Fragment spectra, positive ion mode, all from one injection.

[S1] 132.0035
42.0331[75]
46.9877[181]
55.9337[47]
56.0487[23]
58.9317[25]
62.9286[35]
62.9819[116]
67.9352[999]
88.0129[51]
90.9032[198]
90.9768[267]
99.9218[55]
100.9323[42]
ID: Reads as inorganic or metal-containing ion. Confidence 0.80.

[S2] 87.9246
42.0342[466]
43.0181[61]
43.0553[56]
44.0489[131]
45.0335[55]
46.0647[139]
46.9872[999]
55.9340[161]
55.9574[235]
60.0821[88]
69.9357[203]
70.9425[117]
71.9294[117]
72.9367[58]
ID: Reads as inorganic or metal-containing ion. Confidence 0.80.

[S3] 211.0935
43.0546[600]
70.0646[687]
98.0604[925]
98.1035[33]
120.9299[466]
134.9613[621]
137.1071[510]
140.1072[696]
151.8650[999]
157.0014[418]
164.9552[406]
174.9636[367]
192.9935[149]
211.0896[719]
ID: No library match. No confident formula. Low-mass fragments fit 137.1071 C8H13N2+, 70.0646 C4H8N+, 43.0546 C3H7+.

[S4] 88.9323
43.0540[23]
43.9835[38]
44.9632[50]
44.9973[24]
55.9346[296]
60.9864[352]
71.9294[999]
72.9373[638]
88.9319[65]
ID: Reads as inorganic or metal-containing ion. Confidence 0.80.

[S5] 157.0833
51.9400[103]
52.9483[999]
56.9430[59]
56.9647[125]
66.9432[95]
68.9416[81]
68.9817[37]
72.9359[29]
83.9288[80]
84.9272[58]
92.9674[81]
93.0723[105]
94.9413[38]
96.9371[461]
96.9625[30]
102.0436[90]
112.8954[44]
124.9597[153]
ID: Reads as inorganic or metal-containing ion. Confidence 0.80.

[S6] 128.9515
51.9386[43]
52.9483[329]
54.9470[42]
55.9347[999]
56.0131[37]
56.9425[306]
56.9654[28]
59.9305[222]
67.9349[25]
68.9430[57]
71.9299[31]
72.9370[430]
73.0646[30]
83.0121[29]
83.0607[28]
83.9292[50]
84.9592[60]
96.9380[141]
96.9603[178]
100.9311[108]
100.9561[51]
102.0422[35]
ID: Reads as inorganic or metal-containing ion. Confidence 0.80.

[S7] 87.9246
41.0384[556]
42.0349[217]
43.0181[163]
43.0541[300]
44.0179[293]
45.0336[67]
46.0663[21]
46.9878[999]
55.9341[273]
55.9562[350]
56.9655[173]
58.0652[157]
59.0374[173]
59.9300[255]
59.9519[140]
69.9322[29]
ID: Reads as inorganic or metal-containing ion. Confidence 0.80.

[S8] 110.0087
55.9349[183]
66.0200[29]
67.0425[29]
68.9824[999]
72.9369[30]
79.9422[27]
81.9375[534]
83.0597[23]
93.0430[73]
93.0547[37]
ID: Reads as inorganic or metal-containing ion. Confidence 0.80.

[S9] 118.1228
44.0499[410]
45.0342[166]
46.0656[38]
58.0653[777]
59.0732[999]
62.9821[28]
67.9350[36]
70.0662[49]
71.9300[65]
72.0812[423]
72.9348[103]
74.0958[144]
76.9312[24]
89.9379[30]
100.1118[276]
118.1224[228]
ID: Likely N,N-Diethylethanolamine, CCN(CC)CCO (C6H15NO, [M+H]+). Likely class: Organonitrogen compounds. Confidence 0.80.
Ranked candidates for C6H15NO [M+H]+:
  N,N-Diethylethanolamine, CCN(CC)CCO (0.80)
  not listed (0.20)
Annotated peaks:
  44.0499 C2H6N+ loss of C4H10O
  45.0342 C2H5O+ loss of C4H11N
  58.0653 C3H8N+ loss of C3H8O
  72.0812 C4H10N+ loss of C2H6O
  74.0958 C4H12N+ loss of C2H4O
  100.1118 C6H14N+ loss of H2O
  118.1224 precursor

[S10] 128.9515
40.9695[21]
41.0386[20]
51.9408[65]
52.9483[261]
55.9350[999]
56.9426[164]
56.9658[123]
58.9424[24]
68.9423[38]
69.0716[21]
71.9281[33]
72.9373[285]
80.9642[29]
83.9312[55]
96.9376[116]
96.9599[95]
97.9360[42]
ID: Reads as inorganic or metal-containing ion. Confidence 0.80.

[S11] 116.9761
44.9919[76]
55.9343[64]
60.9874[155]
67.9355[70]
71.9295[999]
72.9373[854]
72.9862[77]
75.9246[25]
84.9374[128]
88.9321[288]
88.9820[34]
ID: Reads as inorganic or metal-containing ion. Confidence 0.80.

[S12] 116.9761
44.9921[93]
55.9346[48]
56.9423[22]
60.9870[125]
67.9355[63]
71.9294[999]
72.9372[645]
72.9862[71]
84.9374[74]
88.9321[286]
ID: Reads as inorganic or metal-containing ion. Confidence 0.80.

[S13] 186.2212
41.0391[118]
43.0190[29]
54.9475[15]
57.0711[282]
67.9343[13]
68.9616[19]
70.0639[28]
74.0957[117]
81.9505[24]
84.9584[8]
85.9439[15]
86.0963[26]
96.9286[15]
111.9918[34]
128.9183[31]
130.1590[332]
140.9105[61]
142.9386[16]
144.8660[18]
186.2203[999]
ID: Best ion formula, uncertain: C12H28N+. This spectrum alone may not be enough to confirm it. Confidence 0.84.
Annotated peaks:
  41.0391 C3H5+
  74.0957 C4H12N+
  86.0963 C5H12N+
  130.1590 C8H20N+ loss of C4H8
  186.2203 precursor

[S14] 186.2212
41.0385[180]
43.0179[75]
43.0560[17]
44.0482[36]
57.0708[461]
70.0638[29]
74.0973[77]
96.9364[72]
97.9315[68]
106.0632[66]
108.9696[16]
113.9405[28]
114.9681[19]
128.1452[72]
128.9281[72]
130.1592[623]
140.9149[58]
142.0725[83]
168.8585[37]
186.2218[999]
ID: Best ion formula, uncertain: C12H28N+. This spectrum alone may not be enough to confirm it.

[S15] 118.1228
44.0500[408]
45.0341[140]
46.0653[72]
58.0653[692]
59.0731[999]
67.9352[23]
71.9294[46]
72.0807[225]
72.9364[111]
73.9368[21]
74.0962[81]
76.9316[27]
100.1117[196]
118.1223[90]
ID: Likely N,N-Diethylethanolamine, CCN(CC)CCO (C6H15NO, [M+H]+). Likely class: Organonitrogen compounds. Confidence 0.80.
Ranked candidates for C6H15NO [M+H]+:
  N,N-Diethylethanolamine, CCN(CC)CCO (0.80)
  not listed (0.20)
Annotated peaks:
  44.0500 C2H6N+ loss of C4H10O
  45.0341 C2H5O+ loss of C4H11N
  46.0653 C2H8N+ loss of C4H8O
  58.0653 C3H8N+ loss of C3H8O
  72.0807 C4H10N+ loss of C2H6O
  74.0962 C4H12N+ loss of C2H4O
  100.1117 C6H14N+ loss of H2O
  118.1223 precursor

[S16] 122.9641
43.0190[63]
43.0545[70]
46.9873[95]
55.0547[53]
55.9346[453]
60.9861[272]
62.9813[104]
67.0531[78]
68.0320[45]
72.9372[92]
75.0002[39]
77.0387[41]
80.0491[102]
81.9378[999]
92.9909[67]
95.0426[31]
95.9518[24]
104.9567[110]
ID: Reads as inorganic or metal-containing ion. Confidence 0.80.

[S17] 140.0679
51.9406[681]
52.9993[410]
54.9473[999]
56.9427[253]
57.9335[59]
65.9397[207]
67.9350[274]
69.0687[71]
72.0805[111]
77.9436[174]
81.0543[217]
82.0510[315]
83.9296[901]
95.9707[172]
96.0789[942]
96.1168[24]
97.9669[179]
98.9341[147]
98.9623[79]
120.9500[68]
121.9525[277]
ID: Best ion formula, uncertain: C5H11NNaO2+. This spectrum alone may not be enough to confirm it. Some main peaks are unassigned, so the spectrum may be mixed.

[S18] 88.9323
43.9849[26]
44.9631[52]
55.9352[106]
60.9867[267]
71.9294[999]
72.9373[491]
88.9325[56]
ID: Reads as inorganic or metal-containing ion. Confidence 0.80.

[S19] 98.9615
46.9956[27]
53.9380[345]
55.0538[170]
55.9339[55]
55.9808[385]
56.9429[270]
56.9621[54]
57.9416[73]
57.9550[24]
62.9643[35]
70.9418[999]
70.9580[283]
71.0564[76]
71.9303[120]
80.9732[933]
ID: Reads as inorganic or metal-containing ion. Confidence 0.80.

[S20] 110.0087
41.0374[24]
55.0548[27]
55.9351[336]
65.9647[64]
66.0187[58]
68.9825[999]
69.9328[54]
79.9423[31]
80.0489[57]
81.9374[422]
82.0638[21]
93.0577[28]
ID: Reads as inorganic or metal-containing ion. Confidence 0.80.

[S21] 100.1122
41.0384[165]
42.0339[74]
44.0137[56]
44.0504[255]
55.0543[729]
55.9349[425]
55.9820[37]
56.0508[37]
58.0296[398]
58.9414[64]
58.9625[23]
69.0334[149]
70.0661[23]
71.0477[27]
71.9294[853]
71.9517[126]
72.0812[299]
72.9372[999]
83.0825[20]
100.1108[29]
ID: Ion C6H14N+, likely [M+H]+ of C6H13N; structure open. Some main peaks are unassigned, so the spectrum may be mixed.

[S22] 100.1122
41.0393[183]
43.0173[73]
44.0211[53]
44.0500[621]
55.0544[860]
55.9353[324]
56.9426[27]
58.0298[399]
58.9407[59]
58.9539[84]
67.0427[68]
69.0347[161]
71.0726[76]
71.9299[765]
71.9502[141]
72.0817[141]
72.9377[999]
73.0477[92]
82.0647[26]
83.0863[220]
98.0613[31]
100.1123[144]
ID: Ion C6H14N+, likely [M+H]+ of C6H13N; structure open. Some main peaks are unassigned, so the spectrum may be mixed.

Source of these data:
Organism or sample type: Homo sapiens
MS platform: 6545 Q-TOF LC/MS
Study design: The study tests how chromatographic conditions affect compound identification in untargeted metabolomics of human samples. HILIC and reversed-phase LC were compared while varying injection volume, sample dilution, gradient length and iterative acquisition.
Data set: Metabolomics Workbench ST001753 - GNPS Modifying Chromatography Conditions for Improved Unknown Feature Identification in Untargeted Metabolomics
Tags: GNPS
Repository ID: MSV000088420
